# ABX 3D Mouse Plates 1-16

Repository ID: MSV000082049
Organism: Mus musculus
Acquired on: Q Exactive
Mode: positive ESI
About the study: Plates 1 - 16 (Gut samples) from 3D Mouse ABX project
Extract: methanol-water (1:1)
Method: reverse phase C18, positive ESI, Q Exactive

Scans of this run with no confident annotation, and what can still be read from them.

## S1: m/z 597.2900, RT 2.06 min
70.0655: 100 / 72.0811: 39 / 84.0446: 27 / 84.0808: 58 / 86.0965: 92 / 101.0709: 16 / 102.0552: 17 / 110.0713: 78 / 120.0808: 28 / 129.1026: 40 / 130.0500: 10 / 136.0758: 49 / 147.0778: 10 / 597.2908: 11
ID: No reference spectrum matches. Formula: undetermined. Fragments with one fitting formula: 136.0758 C8H10NO+, 130.0500 C5H8NO3+, 110.0713 C5H8N3+, 102.0552 C4H8NO2+, 101.0709 C4H9N2O+, 86.0965 C5H12N+, 84.0808 C5H10N+, 84.0446 C4H6NO+, 72.0811 C4H10N+, 70.0655 C4H8N+.

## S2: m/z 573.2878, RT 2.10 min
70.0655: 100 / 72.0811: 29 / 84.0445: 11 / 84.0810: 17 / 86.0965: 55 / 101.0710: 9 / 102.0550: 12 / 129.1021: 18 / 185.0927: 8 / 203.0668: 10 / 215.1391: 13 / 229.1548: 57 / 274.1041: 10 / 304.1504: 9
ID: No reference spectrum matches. Candidate ion formulas, none certain: C24H41N6O10+, score 0.25. Fragments with one fitting formula: 102.0550 C4H8NO2+, 101.0710 C4H9N2O+, 86.0965 C5H12N+, 84.0810 C5H10N+, 84.0445 C4H6NO+, 72.0811 C4H10N+, 70.0655 C4H8N+.

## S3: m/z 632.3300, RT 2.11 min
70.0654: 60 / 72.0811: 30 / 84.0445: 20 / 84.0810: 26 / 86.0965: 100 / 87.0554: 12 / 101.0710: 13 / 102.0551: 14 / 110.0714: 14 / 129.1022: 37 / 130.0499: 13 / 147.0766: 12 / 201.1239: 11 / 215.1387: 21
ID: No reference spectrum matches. Formula: undetermined. Fragments with one fitting formula: 147.0766 C5H11N2O3+, 130.0499 C5H8NO3+, 110.0714 C5H8N3+, 102.0551 C4H8NO2+, 101.0710 C4H9N2O+, 87.0554 C3H7N2O+, 86.0965 C5H12N+, 84.0810 C5H10N+, 84.0445 C4H6NO+, 72.0811 C4H10N+, 70.0654 C4H8N+.

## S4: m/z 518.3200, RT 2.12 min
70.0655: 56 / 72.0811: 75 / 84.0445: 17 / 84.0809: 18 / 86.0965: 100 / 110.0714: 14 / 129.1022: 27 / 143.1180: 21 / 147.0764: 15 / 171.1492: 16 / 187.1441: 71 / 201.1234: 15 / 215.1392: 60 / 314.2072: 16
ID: Ion formula probably C23H44N5O8+. Confidence 0.67.
Annotated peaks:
- 70.0655 = C4H8N+
- 72.0811 = C4H10N+
- 84.0445 = C4H6NO+
- 84.0809 = C5H10N+
- 86.0965 = C5H12N+
- 110.0714 = C5H8N3+
- 143.1180 = C7H15N2O+
- 147.0764 = C5H11N2O3+
- 171.1492 = C9H19N2O+
- 187.1441 = C9H19N2O2+
- 201.1234 = C9H17N2O3+
- 215.1392 = C10H19N2O3+
- 314.2072 = C15H28N3O4+

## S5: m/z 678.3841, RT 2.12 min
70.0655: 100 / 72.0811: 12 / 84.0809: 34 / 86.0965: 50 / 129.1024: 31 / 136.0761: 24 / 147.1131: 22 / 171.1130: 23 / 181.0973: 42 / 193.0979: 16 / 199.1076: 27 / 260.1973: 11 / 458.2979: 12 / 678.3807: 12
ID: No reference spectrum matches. Formula: undetermined. Fragments with one fitting formula: 171.1130 C8H15N2O2+, 147.1131 C6H15N2O2+, 136.0761 C8H10NO+, 86.0965 C5H12N+, 84.0809 C5H10N+, 72.0811 C4H10N+, 70.0655 C4H8N+.

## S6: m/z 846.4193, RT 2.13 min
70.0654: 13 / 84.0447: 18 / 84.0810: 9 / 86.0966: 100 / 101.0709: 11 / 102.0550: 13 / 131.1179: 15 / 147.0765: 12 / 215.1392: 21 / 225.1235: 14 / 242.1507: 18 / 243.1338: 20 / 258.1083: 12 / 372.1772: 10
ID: Ion formula probably C35H60N9O15+. Confidence 0.88.
Annotated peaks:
- 70.0654 = C4H8N+
- 84.0447 = C4H6NO+
- 84.0810 = C5H10N+
- 86.0966 = C5H12N+
- 101.0709 = C4H9N2O+
- 102.0550 = C4H8NO2+
- 131.1179 = C6H15N2O+
- 147.0765 = C5H11N2O3+
- 215.1392 = C10H19N2O3+
- 225.1235 = C11H17N2O3+
- 242.1507 = C11H20N3O3+
- 243.1338 = C11H19N2O4+
- 258.1083 = C10H16N3O5+

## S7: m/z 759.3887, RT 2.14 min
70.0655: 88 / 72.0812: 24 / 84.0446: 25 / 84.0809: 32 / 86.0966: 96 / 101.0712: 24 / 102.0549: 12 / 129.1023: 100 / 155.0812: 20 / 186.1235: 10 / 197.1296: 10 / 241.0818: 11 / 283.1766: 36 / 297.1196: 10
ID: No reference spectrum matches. Formula: undetermined. Fragments with one fitting formula: 102.0549 C4H8NO2+, 101.0712 C4H9N2O+, 86.0966 C5H12N+, 84.0809 C5H10N+, 84.0446 C4H6NO+, 72.0812 C4H10N+, 70.0655 C4H8N+.

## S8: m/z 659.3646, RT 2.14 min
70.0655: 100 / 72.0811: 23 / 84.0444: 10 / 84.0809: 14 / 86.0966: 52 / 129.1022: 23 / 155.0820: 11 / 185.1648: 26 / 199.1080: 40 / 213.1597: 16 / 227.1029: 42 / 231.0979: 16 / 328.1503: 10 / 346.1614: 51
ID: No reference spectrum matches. Candidate ion formulas, none certain: C34H51N4O9+, score 0.09. Fragments with one fitting formula: 155.0820 C7H11N2O2+, 86.0966 C5H12N+, 84.0809 C5H10N+, 84.0444 C4H6NO+, 72.0811 C4H10N+, 70.0655 C4H8N+.

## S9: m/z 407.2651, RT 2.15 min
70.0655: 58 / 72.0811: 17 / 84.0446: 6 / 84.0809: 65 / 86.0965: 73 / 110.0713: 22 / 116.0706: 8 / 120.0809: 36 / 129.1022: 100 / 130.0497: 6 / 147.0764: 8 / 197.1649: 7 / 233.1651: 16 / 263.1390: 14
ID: C21H35N4O4+; most likely C21H34N4O4 as [M+H]+. No structure assigned. Confidence 0.97.
Ranked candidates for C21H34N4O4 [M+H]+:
- Lys-Leu-Phe, CC(C)CC(NC(=O)C(N)CCCCN)C(=O)NC(Cc1ccccc1)C(=O)O (17%)
- Lys-Ile-Phe, CCC(C)C(NC(=O)C(N)CCCCN)C(=O)NC(Cc1ccccc1)C(=O)O (12%)
- Leu-Lys-Phe, CC(C)CC(N)C(=O)NC(CCCCN)C(=O)NC(Cc1ccccc1)C(=O)O (5%)
- not listed (66%)
Annotated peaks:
- 70.0655 = C4H8N+
- 72.0811 = C4H10N+
- 84.0446 = C4H6NO+
- 84.0809 = C5H10N+
- 86.0965 = C5H12N+
- 110.0713 = C5H8N3+
- 116.0706 = C5H10NO2+
- 130.0497 = C5H8NO3+
- 147.0764 = C5H11N2O3+
- 197.1649 = C11H21N2O+
- 233.1651 = C14H21N2O+
- 263.1390 = C14H19N2O3+

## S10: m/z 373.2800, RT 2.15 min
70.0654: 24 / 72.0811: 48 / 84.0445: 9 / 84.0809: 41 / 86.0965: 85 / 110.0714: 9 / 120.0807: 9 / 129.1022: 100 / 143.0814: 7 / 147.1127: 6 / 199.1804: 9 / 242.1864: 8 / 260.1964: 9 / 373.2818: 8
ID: Tentatively Lys-Ile-Leu, CCC(C)C(NC(=O)C(N)CCCCN)C(=O)NC(CC(C)C)C(=O)O or a related isomer (C18H36N4O4, [M+H]+). Class: Polypeptides. Confidence 0.52.
Annotated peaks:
- 70.0654 = C4H8N+
- 72.0811 = C4H10N+
- 84.0445 = C4H6NO+
- 84.0809 = C5H10N+
- 86.0965 = C5H12N+
- 110.0714 = C5H8N3+
- 143.0814 = C6H11N2O2+
- 147.1127 = C6H15N2O2+
- 199.1804 = C11H23N2O+
- 242.1864 = C12H24N3O2+
- 260.1964 = C12H26N3O3+
- 373.2818 = precursor

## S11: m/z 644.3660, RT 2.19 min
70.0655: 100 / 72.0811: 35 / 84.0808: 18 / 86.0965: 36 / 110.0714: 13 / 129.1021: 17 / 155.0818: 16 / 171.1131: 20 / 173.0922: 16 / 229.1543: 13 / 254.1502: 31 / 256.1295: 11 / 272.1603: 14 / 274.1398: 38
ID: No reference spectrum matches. Formula: undetermined. Fragments with one fitting formula: 173.0922 C7H13N2O3+, 171.1131 C8H15N2O2+, 155.0818 C7H11N2O2+, 110.0714 C5H8N3+, 86.0965 C5H12N+, 84.0808 C5H10N+, 72.0811 C4H10N+, 70.0655 C4H8N+.

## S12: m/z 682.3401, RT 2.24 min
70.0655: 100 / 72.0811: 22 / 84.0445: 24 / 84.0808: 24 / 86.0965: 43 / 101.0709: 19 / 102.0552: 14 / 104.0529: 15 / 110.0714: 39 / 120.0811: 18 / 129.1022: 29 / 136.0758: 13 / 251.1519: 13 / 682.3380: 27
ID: Ion formula probably C28H49N7NaO11+. This ion alone may not settle the call. Confidence 0.73.
Annotated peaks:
- 70.0655 = C4H8N+
- 72.0811 = C4H10N+
- 84.0445 = C4H6NO+
- 84.0808 = C5H10N+
- 86.0965 = C5H12N+
- 101.0709 = C4H9N2O+
- 102.0552 = C4H8NO2+
- 110.0714 = C5H8N3+
- 136.0758 = C8H10NO+
- 251.1519 = C15H20N2Na+
- 682.3380 = precursor

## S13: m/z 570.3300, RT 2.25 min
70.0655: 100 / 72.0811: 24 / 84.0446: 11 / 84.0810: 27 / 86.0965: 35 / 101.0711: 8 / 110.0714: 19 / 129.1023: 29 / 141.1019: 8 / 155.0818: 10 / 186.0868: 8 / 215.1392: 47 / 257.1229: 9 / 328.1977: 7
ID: Ion formula probably C29H48NO10+. The call may need more than this one scan. Confidence 0.74.
Annotated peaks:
- 257.1229 = C9H21O8+
- 328.1977 = C13H30NO8+

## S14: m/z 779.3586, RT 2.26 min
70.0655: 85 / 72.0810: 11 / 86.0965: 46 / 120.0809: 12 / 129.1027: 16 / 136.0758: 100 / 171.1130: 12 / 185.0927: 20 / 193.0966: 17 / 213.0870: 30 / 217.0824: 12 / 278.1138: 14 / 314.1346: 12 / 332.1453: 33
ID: C34H51N8O13+; most likely C34H50N8O13 as [M+H]+. No structure assigned. Confidence 0.79.
Annotated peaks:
- 70.0655 = C4H8N+
- 72.0810 = C4H10N+
- 86.0965 = C5H12N+
- 136.0758 = C8H10NO+
- 171.1130 = C8H15N2O2+
- 185.0927 = C8H13N2O3+
- 193.0966 = C10H13N2O2+
- 213.0870 = C9H13N2O4+
- 217.0824 = C8H13N2O5+
- 278.1138 = C13H16N3O4+
- 314.1346 = C13H20N3O6+
- 332.1453 = C13H22N3O7+

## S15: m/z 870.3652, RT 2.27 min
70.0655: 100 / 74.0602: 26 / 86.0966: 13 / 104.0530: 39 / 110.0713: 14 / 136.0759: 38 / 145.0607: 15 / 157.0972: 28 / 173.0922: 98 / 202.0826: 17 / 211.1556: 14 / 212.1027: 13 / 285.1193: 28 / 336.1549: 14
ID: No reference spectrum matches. Formula: undetermined. Fragments with one fitting formula: 173.0922 C7H13N2O3+, 157.0972 C7H13N2O2+, 145.0607 C5H9N2O3+, 136.0759 C8H10NO+, 110.0713 C5H8N3+, 86.0966 C5H12N+, 74.0602 C3H8NO+, 70.0655 C4H8N+.

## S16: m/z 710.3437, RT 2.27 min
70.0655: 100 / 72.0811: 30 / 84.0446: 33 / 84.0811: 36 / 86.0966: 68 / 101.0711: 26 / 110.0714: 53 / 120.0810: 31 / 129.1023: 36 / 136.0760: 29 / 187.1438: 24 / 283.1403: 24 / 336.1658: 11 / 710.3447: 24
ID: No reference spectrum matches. Formula: undetermined. Fragments with one fitting formula: 136.0760 C8H10NO+, 110.0714 C5H8N3+, 101.0711 C4H9N2O+, 86.0966 C5H12N+, 84.0811 C5H10N+, 84.0446 C4H6NO+, 72.0811 C4H10N+, 70.0655 C4H8N+.

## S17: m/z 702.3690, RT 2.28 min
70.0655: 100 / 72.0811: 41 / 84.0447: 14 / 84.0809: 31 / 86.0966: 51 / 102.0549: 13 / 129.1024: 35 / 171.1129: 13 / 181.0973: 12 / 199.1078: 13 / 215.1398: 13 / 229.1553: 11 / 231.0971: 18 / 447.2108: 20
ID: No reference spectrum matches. Formula: undetermined. Fragments with one fitting formula: 171.1129 C8H15N2O2+, 102.0549 C4H8NO2+, 86.0966 C5H12N+, 84.0809 C5H10N+, 84.0447 C4H6NO+, 72.0811 C4H10N+, 70.0655 C4H8N+.

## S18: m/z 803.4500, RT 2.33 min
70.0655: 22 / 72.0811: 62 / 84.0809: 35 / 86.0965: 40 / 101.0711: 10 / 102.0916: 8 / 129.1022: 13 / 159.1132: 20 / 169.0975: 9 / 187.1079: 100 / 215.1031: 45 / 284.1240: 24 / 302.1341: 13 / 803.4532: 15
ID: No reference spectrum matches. Formula: undetermined. Fragments with one fitting formula: 169.0975 C8H13N2O2+, 159.1132 C7H15N2O2+, 102.0916 C5H12NO+, 101.0711 C4H9N2O+, 86.0965 C5H12N+, 84.0809 C5H10N+, 72.0811 C4H10N+, 70.0655 C4H8N+.

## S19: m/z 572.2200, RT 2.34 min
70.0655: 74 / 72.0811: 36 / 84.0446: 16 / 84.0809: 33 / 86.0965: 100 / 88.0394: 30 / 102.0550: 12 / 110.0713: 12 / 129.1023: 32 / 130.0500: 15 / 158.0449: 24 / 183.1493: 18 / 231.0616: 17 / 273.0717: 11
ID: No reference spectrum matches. Candidate ion formulas, none certain: C23H34N5O12+, score 0.23. Fragments with one fitting formula: 130.0500 C5H8NO3+, 110.0713 C5H8N3+, 102.0550 C4H8NO2+, 88.0394 C3H6NO2+, 86.0965 C5H12N+, 84.0809 C5H10N+, 84.0446 C4H6NO+, 72.0811 C4H10N+, 70.0655 C4H8N+.

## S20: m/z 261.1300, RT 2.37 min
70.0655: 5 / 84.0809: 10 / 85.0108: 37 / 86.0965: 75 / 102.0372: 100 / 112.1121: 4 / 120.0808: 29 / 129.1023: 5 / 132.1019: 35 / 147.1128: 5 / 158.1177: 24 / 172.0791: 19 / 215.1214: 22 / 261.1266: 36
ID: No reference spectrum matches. Formula: undetermined.

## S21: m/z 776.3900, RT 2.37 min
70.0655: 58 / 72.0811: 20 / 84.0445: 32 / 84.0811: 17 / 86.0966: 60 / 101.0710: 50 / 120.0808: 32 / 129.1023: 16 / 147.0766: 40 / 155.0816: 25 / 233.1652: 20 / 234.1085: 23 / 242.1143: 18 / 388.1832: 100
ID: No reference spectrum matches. Formula: undetermined. Fragments with one fitting formula: 155.0816 C7H11N2O2+, 147.0766 C5H11N2O3+, 101.0710 C4H9N2O+, 86.0966 C5H12N+, 84.0811 C5H10N+, 84.0445 C4H6NO+, 72.0811 C4H10N+, 70.0655 C4H8N+.

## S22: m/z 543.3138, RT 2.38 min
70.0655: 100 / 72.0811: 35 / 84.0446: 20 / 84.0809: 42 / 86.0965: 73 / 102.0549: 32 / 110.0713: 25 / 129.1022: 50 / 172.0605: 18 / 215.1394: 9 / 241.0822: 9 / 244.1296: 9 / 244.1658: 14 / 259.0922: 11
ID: C24H43N6O8+; most likely C24H42N6O8 as [M+H]+. No structure assigned. Confidence 0.80.
Annotated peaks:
- 70.0655 = C4H8N+
- 72.0811 = C4H10N+
- 84.0446 = C4H6NO+
- 84.0809 = C5H10N+
- 86.0965 = C5H12N+
- 102.0549 = C4H8NO2+
- 110.0713 = C5H8N3+
- 172.0605 = C7H10NO4+
- 215.1394 = C10H19N2O3+
- 241.0822 = C10H13N2O5+
- 244.1296 = C10H18N3O4+
- 244.1658 = C11H22N3O3+
- 259.0922 = C10H15N2O6+

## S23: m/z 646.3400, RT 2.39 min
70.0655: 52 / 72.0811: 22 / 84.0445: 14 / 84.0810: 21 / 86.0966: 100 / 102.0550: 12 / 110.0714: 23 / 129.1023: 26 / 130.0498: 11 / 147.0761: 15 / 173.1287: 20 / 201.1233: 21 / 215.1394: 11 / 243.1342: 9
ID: Ion formula probably C27H48N7O11+. This ion alone may not settle the call. Confidence 0.60.
Annotated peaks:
- 70.0655 = C4H8N+
- 72.0811 = C4H10N+
- 84.0445 = C4H6NO+
- 84.0810 = C5H10N+
- 86.0966 = C5H12N+
- 102.0550 = C4H8NO2+
- 110.0714 = C5H8N3+
- 130.0498 = C5H8NO3+
- 147.0761 = C5H11N2O3+
- 173.1287 = C8H17N2O2+
- 201.1233 = C9H17N2O3+
- 215.1394 = C10H19N2O3+
- 243.1342 = C11H19N2O4+

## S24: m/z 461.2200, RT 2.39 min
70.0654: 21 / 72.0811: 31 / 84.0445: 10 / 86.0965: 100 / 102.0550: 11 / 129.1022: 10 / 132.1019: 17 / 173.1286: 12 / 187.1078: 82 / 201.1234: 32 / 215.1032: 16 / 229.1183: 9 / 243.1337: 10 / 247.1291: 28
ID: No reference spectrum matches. Formula: undetermined. Fragments with one fitting formula: 173.1286 C8H17N2O2+, 132.1019 C6H14NO2+, 102.0550 C4H8NO2+, 86.0965 C5H12N+, 84.0445 C4H6NO+, 72.0811 C4H10N+, 70.0654 C4H8N+.

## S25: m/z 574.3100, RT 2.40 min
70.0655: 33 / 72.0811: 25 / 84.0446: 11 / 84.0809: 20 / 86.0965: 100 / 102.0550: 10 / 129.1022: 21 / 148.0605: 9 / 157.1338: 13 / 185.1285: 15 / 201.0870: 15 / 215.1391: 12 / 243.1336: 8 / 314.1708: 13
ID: Ion formula probably C25H44N5O10+. The call may need more than this one scan. Confidence 0.71.
Annotated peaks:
- 70.0655 = C4H8N+
- 72.0811 = C4H10N+
- 84.0446 = C4H6NO+
- 84.0809 = C5H10N+
- 86.0965 = C5H12N+
- 102.0550 = C4H8NO2+
- 148.0605 = C5H10NO4+
- 157.1338 = C8H17N2O+
- 185.1285 = C9H17N2O2+
- 201.0870 = C8H13N2O4+
- 215.1391 = C10H19N2O3+
- 243.1336 = C11H19N2O4+
- 314.1708 = C14H24N3O5+

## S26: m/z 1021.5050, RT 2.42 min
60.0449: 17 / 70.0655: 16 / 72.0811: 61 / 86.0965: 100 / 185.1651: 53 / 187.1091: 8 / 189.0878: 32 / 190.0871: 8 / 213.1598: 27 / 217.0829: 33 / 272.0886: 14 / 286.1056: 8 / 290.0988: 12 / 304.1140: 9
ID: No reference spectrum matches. Formula: undetermined. Fragments with one fitting formula: 86.0965 C5H12N+, 72.0811 C4H10N+, 70.0655 C4H8N+, 60.0449 C2H6NO+.

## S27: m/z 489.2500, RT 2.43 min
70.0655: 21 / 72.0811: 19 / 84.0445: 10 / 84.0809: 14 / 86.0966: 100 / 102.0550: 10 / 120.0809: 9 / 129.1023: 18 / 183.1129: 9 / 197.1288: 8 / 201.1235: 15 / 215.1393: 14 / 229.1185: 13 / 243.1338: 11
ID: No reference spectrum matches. Formula: undetermined. Fragments with one fitting formula: 102.0550 C4H8NO2+, 86.0966 C5H12N+, 84.0809 C5H10N+, 84.0445 C4H6NO+, 72.0811 C4H10N+, 70.0655 C4H8N+.

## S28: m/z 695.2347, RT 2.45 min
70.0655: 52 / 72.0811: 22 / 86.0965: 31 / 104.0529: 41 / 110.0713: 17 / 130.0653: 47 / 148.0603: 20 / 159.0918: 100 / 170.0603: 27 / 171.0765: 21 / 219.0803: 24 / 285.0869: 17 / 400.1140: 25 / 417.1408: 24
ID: C29H39N6O12S+; most likely C29H38N6O12S as [M+H]+. No structure assigned. Confidence 0.90.
Ranked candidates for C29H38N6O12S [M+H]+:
- CSCCC(NC(=O)C(CC(=O)O)NC(=O)C(CC(=O)O)NC(=O)C(N)Cc1c[nH]c2ccccc12)C(=O)NC(CCC(=O)O)C(=O)O (in silico) (23%)
- not listed (77%)
Annotated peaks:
- 70.0655 = C4H8N+
- 72.0811 = C4H10N+
- 86.0965 = C5H12N+
- 104.0529 = C4H10NS+
- 110.0713 = C5H8N3+
- 130.0653 = C9H8N+
- 148.0603 = C5H10NO4+
- 159.0918 = C10H11N2+
- 171.0765 = C7H11N2O3+

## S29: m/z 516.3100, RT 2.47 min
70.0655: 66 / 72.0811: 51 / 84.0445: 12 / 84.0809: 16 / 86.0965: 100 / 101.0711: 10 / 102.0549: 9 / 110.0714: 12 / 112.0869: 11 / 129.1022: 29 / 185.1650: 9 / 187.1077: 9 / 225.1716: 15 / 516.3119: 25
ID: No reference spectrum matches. Candidate ion formulas, none certain: C25H46N3O6S+, score 0.47. Fragments with one fitting formula: 112.0869 C5H10N3+, 110.0714 C5H8N3+, 102.0549 C4H8NO2+, 101.0711 C4H9N2O+, 86.0965 C5H12N+, 84.0809 C5H10N+, 84.0445 C4H6NO+, 72.0811 C4H10N+, 70.0655 C4H8N+.
